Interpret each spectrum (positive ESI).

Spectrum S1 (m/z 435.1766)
>25% | 75.044 [C3H7O2+] / 93.055 [C3H9O3+] / 132.044 [C8H6NO+] / 209.120 [C15H15N+•] / 239.128 [C13H19O4+] / 417.171
5-25% | 81.070 [C6H9+] / 106.066 [C7H8N+] / 149.025 / 153.128 [C10H17O+] / 155.072 [C11H9N+•] / 167.072 / 171.068 / 181.051 [C12H7NO+•] / 225.106 / 227.130 [C15H17NO+•] / 273.111 [C16H17O4+] / 343.133
C21H27N2O8+; most likely C21H26N2O8 as [M+H]+. No structure assigned. Likely class: Benzene and substituted derivatives. A better scan would help confirm this. Confidence 0.81. RT = 2.9 min.
Possible structures for C21H26N2O8 [M+H]+ (probability): 0.16 O=C(Nc1ccc(Cc2ccc(NC(=O)OCC(O)CO)cc2)cc1)OCC(O)CO (in silico) | 0.03 O=C(Nc1ccc(Cc2ccc(NC(=O)OC(CO)CO)cc2)cc1)OC(CO)CO | 0.81 none of these

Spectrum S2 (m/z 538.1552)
>25% | 151.039 [C8H7O3+] / 181.050 [C9H9O4+]
5-25% | 97.029 [C5H5O2+] / 121.030 / 152.044 / 166.051 / 169.052 [C11H7NO+•] / 215.141 / 295.085 [C17H13NO4+•]
<5% | 81.034 [C5H5O+] / 85.029 / 86.097 / 100.040 / 109.862 / 125.060 / 282.913 / 313.095 / 447.352
C24H28NO13+; most likely C24H27NO13 as [M+H]+. No structure assigned. Confidence 0.74. RT = 2.9 min.
Possible structures (probability): 0.14 COc1cc(C(=O)OCC2OC(Oc3c(O)c(OC)cc4ccc(=O)oc34)C(O)C(O)C2O)ccc1O as [M+NH4]+ | 0.04 COc1cc(C(=O)OCC2OC(Oc3ccc(C(=O)NCC(=O)O)cc3OC)C(O)C(O)C2O)ccc1O as [M+H]+ (in silico) | 0.82 none of these

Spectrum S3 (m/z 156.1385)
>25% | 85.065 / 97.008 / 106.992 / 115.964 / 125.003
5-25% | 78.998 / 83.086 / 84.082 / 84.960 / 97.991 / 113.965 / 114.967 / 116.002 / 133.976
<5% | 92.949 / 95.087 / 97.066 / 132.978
Ion formula C9H18NO+; adduct and structure open. Possibly formed in the source. Some main peaks are unassigned, so the spectrum may be mixed. RT = 2.9 min

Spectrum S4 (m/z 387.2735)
>25% | 205.131 [C10H18N2NaO+]
5-25% | 178.120 [C9H17NNaO+] / 206.135
<5% | 166.052 / 205.105
Best ion formula, uncertain: C20H36N4NaO2+. Confidence 0.78. RT = 2.9 min

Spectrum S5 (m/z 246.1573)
>25% | 205.131 [C10H18N2NaO+ (loss of C2H3N)]
5-25% | 124.087 [C6H10N3+] / 178.120 [C9H17NNaO+ (loss of C3H4N2)] / 206.135
<5% | 179.124
Best ion formula, uncertain: C12H21N3NaO+. This ion alone may not settle the call. Confidence 0.81. RT = 2.9 min

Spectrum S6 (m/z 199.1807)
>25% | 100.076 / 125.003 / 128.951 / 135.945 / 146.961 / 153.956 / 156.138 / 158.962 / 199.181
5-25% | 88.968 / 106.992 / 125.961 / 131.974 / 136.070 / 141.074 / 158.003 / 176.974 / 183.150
Best ion formula, uncertain: C11H23N2O+. This spectrum alone may not be enough to confirm it. Some main peaks are unassigned, so the spectrum may be mixed. RT = 2.9 min

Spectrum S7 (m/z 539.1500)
>25% | 166.052 [C11H6N2+•] / 181.050 [C9H9O4+] / 194.045 [C9H8NO4+] / 215.142 [C15H19O+]
5-25% | 86.097 [C5H12N+] / 97.029 [C5H5O2+] / 109.029 [C6H5O2+] / 127.040 / 138.057 / 140.070 [C7H10NO2+] / 151.041 / 167.056 / 182.056 / 195.050 / 432.256 / 452.399 / 477.248
<5% | 101.076
Best ion formula, uncertain: C23H27N2O13+. Confidence 0.64. RT = 2.9 min

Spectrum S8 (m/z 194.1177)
>25% | 135.044 [C8H7O2+ (loss of C3H9N)] / 194.118 [C11H16NO2+ precursor]
5-25% | 113.964 / 131.974 / 136.047 / 150.055 [C8H8NO2+ (loss of C3H8)] / 166.050 / 178.050
<5% | 89.060 / 95.049 / 107.049 [C7H7O+ (loss of C4H9NO)] / 109.959 / 110.060 [C6H8NO+ (loss of C5H8O)] / 122.060 / 140.071 / 145.075 / 149.962 / 177.055
C11H16NO2+; most likely C11H15NO2 as [M+H]+. No structure assigned. Confidence 0.74. RT = 2.9 min

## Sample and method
Sample origin: Zea mays
Instrument: Q-Exactive
Preparation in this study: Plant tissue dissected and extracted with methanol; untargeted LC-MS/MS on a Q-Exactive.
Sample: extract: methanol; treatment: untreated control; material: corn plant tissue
Project: Corn-Bacillus Interaction V
